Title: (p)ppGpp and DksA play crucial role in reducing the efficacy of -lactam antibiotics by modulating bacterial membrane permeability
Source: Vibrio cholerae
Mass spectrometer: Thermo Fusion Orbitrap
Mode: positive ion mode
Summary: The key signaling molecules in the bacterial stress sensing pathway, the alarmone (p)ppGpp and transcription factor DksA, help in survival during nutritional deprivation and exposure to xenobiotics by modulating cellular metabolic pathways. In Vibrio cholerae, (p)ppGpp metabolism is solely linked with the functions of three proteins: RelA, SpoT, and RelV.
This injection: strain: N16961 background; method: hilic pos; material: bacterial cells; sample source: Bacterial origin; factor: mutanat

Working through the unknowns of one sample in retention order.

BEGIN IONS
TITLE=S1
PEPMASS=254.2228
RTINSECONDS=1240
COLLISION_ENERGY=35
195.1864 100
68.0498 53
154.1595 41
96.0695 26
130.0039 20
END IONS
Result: Tentative formulas, best first: C14H28N3O+ 0.84. If C14H28N3O+: assigned ions: 195.1864 C12H23N2+, 154.1595 C10H20N+, 68.0498 C4H6N+.

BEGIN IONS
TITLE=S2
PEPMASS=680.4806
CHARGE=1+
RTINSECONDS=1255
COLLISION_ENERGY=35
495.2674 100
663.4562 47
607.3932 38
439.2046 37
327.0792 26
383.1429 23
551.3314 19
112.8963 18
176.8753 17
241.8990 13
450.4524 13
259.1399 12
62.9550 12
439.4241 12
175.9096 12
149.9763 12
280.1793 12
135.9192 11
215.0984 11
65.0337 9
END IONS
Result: Assigned ions: 663.4562 C42H64O4P+, 495.2674 C30H40O4P+. Likely formula C42H63O4P ([M+NH4]+, ion C42H67NO4P+). Estimated probability 0.81.
Chance of each structure for C42H63O4P [M+NH4]+: Tris(2,4-di-tert-butylphenyl)phosphate, CC(C)(C)c1ccc(OP(=O)(Oc2ccc(C(C)(C)C)cc2C(C)(C)C)Oc2ccc(C(C)(C)C)cc2C(C)(C)C)c(C(C)(C)C)c1, p=30% | other, p=70%

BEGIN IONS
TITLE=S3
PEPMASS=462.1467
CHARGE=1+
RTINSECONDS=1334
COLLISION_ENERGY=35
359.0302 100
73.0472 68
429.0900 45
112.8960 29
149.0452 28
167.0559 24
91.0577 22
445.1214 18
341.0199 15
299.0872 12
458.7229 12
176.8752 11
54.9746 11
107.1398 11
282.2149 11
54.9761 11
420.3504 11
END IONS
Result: Reads as siloxane background ion. Estimated probability 0.95.

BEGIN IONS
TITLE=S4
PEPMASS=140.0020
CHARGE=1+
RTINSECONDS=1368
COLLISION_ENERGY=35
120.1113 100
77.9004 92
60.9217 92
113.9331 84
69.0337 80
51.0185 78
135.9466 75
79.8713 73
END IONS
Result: Reads as inorganic or metal-containing ion. Estimated probability 0.65.
